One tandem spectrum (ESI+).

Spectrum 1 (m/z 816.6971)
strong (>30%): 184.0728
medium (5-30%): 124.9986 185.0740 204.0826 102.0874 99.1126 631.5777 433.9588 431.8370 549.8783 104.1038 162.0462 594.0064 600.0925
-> Tentatively the lipid SM 42:1;O2 (C47H95N2O6P, [M+H]+). What was isolated is the M+1 isotope of that ion. Eluted at 6.3 min.

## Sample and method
Instrument: maXis
Run type: blank
Title: 3D WinCF Tubes
